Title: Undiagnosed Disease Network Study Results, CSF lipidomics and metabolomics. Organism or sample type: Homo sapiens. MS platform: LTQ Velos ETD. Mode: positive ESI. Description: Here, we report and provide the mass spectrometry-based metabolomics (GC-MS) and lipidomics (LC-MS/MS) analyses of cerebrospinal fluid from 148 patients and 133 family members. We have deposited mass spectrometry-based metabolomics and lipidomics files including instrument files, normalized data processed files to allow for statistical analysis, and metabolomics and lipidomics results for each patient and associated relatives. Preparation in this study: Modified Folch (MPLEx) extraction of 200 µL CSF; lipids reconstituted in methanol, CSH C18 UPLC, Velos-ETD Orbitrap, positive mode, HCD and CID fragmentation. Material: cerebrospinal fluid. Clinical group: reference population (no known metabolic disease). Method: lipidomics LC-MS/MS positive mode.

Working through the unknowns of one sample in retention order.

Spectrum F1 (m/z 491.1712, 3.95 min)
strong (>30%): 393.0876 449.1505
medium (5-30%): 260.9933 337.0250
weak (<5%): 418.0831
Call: No annotation.

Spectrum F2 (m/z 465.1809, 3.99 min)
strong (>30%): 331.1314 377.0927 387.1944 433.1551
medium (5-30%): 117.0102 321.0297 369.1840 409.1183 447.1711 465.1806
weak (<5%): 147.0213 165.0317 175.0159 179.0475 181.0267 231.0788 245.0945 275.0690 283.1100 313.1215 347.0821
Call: Losses from the precursor: CH4O to 433.1551, C4H8 to 409.1183. Formula candidates: C20H35O8P2+, score 0.63. If right, neutral C20H34O8P2, [M+H]+. If C20H35O8P2+: fragments: 447.1711 C20H33O7P2+, 433.1551 C19H31O7P2+, 409.1183 C16H27O8P2+, 377.0927 C15H23O7P2+, 369.1840 C19H30O5P+, 321.0297 C11H15O7P2+, 313.1215 C15H22O5P+, 181.0267 C5H10O5P+.

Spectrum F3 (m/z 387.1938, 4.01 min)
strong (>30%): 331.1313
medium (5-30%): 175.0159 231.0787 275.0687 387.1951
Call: Losses from the precursor: C4H8 to 331.1313. Formula candidates: C19H32O6P+, score 0.52. If C19H32O6P+: fragment formulas: 331.1313 C15H24O6P+, 275.0687 C11H16O6P+, 231.0787 C10H16O4P+, 175.0159 C6H8O4P+.

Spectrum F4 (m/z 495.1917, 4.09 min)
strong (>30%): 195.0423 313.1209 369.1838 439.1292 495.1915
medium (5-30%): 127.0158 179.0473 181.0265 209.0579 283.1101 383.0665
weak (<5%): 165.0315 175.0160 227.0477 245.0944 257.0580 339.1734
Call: Losses from the precursor: C4H8 to 439.1292. Formula candidates: C21H37O9P2+, score 0.82. If right, neutral C21H36O9P2, [M+H]+. If C21H37O9P2+: peaks explained: 439.1292 C17H29O9P2+, 383.0665 C13H21O9P2+, 369.1838 C19H30O5P+, 313.1209 C15H22O5P+, 283.1101 C14H20O4P+, 227.0477 C10H12O4P+, 209.0579 C7H14O5P+, 195.0423 C6H12O5P+, 181.0265 C5H10O5P+, 179.0473 C6H12O4P+, 127.0158 C2H8O4P+.

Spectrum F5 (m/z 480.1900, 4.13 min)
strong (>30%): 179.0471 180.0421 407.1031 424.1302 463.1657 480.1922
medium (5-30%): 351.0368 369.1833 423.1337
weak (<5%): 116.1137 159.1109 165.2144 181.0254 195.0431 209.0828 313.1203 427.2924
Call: No annotation.

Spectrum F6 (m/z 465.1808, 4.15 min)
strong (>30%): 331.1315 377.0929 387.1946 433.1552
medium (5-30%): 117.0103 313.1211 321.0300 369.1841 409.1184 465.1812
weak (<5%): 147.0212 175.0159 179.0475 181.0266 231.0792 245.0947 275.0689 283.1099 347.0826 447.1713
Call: Losses from the precursor: CH4O to 433.1552, C4H8 to 409.1184. Formula candidates: C20H35O8P2+, score 0.64. If right, neutral C20H34O8P2, [M+H]+. If C20H35O8P2+: peaks explained: 447.1713 C20H33O7P2+, 433.1552 C19H31O7P2+, 409.1184 C16H27O8P2+, 377.0929 C15H23O7P2+, 369.1841 C19H30O5P+, 321.0300 C11H15O7P2+, 313.1211 C15H22O5P+, 181.0266 C5H10O5P+.

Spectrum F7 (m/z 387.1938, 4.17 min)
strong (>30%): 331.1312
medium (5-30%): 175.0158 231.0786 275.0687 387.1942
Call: Losses from the precursor: C4H8 to 331.1312. Formula candidates: C19H32O6P+, score 0.56; C24H28NaO3+, score 0.09. If C19H32O6P+: peaks explained: 331.1312 C15H24O6P+, 275.0687 C11H16O6P+, 231.0786 C10H16O4P+, 175.0158 C6H8O4P+.

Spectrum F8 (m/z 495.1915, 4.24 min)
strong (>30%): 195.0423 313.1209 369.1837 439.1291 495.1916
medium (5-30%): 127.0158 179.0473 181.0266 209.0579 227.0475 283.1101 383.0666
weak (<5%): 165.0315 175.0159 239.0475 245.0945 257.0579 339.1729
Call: Losses from the precursor: C4H8 to 439.1291. Formula candidates: C21H37O9P2+, score 0.82. If right, neutral C21H36O9P2, [M+H]+. If C21H37O9P2+: peaks explained: 439.1291 C17H29O9P2+, 383.0666 C13H21O9P2+, 369.1837 C19H30O5P+, 313.1209 C15H22O5P+, 283.1101 C14H20O4P+, 227.0475 C10H12O4P+, 209.0579 C7H14O5P+, 195.0423 C6H12O5P+, 181.0266 C5H10O5P+, 179.0473 C6H12O4P+, 127.0158 C2H8O4P+.

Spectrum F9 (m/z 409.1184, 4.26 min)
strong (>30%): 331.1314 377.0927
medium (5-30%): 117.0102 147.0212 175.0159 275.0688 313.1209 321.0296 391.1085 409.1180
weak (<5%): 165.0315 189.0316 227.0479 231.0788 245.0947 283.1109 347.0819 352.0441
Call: Likely metal adduct ion.

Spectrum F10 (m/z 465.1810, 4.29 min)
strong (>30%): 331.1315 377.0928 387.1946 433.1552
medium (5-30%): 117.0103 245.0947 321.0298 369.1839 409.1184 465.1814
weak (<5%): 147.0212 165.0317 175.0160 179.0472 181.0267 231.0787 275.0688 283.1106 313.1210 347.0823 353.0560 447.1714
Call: Losses from the precursor: CH4O to 433.1552, C4H8 to 409.1184. Formula candidates: C20H35O8P2+, score 0.63. If right, neutral C20H34O8P2, [M+H]+. If C20H35O8P2+: fragment formulas: 447.1714 C20H33O7P2+, 433.1552 C19H31O7P2+, 409.1184 C16H27O8P2+, 377.0928 C15H23O7P2+, 369.1839 C19H30O5P+, 321.0298 C11H15O7P2+, 313.1210 C15H22O5P+, 245.0947 C11H18O4P+, 181.0267 C5H10O5P+.

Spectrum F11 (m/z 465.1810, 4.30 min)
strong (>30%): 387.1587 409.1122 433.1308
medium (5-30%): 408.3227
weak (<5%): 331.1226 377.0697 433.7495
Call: Formula candidates: C29H25N2O4+, score 0.42.

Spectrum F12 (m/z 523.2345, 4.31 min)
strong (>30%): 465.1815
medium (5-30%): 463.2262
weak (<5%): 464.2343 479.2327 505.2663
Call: Formula candidates: C31H31N4O4+, score 0.08.

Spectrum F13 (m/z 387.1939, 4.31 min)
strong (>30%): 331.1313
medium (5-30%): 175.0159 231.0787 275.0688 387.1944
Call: Losses from the precursor: C4H8 to 331.1313. Formula candidates: C19H32O6P+, score 0.40.

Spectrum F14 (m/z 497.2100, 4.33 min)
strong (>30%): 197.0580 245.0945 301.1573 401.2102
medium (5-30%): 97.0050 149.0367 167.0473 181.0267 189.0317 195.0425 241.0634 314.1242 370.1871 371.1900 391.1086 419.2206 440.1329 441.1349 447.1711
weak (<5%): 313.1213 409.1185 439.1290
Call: Tentative composition C21H39O9P2+.
Peaks: 97.0050 = CH6O3P+; 149.0367 = C5H10O3P+; 167.0473 = C5H12O4P+; 181.0267 = C5H10O5P+; 189.0317 = C7H10O4P+; 195.0425 = C6H12O5P+; 197.0580 = C6H14O5P+; 241.0634 = C11H14O4P+; 245.0945 = C11H18O4P+; 301.1573 = C15H26O4P+; 313.1213 = C15H22O5P+; 401.2102 = C20H34O6P+; 409.1185 = C16H27O8P2+; 439.1290 = C17H29O9P2+; 447.1711 = C20H33O7P2+

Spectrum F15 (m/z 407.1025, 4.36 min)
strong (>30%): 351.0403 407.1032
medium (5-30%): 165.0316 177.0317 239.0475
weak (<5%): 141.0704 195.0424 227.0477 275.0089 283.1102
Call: Tentative composition C16H25O8P2+.
Peaks: 141.0704 = C11H9+; 165.0316 = C5H10O4P+; 177.0317 = C6H10O4P+; 239.0475 = C11H12O4P+; 351.0403 = C12H17O8P2+; 407.1032 = precursor
Chance of each structure for C16H24O8P2 [M+H]+: 14% COP1(=O)OCC2(CO1)COP(=O)(Oc1ccc(C(C)(C)C)cc1)OC2 (in silico); 86% not listed

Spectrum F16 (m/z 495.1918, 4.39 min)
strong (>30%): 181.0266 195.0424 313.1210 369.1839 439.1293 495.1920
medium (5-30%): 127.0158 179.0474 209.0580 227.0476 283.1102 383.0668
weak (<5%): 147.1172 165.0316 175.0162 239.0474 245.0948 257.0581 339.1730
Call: Losses from the precursor: C4H8 to 439.1293. Formula candidates: C21H37O9P2+, score 0.82. If right, neutral C21H36O9P2, [M+H]+. If C21H37O9P2+: assigned ions: 439.1293 C17H29O9P2+, 383.0668 C13H21O9P2+, 369.1839 C19H30O5P+, 313.1210 C15H22O5P+, 283.1102 C14H20O4P+, 257.0581 C11H14O5P+, 227.0476 C10H12O4P+, 209.0580 C7H14O5P+, 195.0424 C6H12O5P+, 181.0266 C5H10O5P+, 179.0474 C6H12O4P+, 165.0316 C5H10O4P+, 127.0158 C2H8O4P+.

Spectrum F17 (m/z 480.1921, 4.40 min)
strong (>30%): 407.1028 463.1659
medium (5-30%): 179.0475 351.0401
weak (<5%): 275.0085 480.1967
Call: Losses from the precursor: NH3 to 463.1659. Formula candidates: C29H26N3O4+, score 0.87. If C29H26N3O4+: peaks explained: 463.1659 C29H23N2O4+, 407.1028 C25H15N2O4+.

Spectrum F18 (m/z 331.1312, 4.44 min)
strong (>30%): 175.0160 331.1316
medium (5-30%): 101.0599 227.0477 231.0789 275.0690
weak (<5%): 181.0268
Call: Tentative composition C15H24O6P+.
Peaks: 101.0599 = C5H9O2+; 175.0160 = C6H8O4P+; 227.0477 = C10H12O4P+; 231.0789 = C10H16O4P+; 275.0690 = C11H16O6P+; 331.1316 = precursor
Chance of each structure for C15H23O6P [M+H]+: 15% CCCCOP(=O)(OCC1(CO)COC1)Oc1ccccc1 (in silico); 85% not listed

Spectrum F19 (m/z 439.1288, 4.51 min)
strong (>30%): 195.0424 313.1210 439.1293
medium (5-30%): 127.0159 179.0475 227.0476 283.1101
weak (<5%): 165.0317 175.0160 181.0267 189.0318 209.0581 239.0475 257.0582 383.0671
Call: Formula candidates: C17H29O9P2+, score 0.52; C22H25NaO6P+, score 0.31. If right, neutral C17H28O9P2, [M+H]+. If C17H29O9P2+: main product ions: 383.0671 C13H21O9P2+, 313.1210 C15H22O5P+, 283.1101 C14H20O4P+, 257.0582 C11H14O5P+, 227.0476 C10H12O4P+, 209.0581 C7H14O5P+, 195.0424 C6H12O5P+, 179.0475 C6H12O4P+, 127.0159 C2H8O4P+.

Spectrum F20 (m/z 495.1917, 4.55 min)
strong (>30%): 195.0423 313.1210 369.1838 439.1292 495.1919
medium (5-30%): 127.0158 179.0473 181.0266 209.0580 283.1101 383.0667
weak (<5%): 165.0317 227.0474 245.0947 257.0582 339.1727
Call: Losses from the precursor: C4H8 to 439.1292. Formula candidates: C21H37O9P2+, score 0.82. If right, neutral C21H36O9P2, [M+H]+. If C21H37O9P2+: fragments: 439.1292 C17H29O9P2+, 383.0667 C13H21O9P2+, 369.1838 C19H30O5P+, 313.1210 C15H22O5P+, 283.1101 C14H20O4P+, 227.0474 C10H12O4P+, 209.0580 C7H14O5P+, 195.0423 C6H12O5P+, 181.0266 C5H10O5P+, 179.0473 C6H12O4P+, 127.0158 C2H8O4P+.

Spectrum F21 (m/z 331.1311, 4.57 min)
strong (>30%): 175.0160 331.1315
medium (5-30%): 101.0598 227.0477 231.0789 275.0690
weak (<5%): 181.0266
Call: Tentative composition C15H24O6P+.
Peaks: 101.0598 = C5H9O2+; 175.0160 = C6H8O4P+; 227.0477 = C10H12O4P+; 231.0789 = C10H16O4P+; 275.0690 = C11H16O6P+; 331.1315 = precursor
Chance of each structure for C15H23O6P [M+H]+: 15% CCCCOP(=O)(OCC1(CO)COC1)Oc1ccccc1 (in silico); 85% not listed

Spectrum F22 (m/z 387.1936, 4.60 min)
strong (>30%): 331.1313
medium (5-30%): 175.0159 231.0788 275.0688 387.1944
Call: Losses from the precursor: C4H8 to 331.1313. Formula candidates: C19H32O6P+, score 0.58; C24H28NaO3+, score 0.09. If C19H32O6P+: assigned ions: 331.1313 C15H24O6P+, 275.0688 C11H16O6P+, 231.0788 C10H16O4P+, 175.0159 C6H8O4P+.
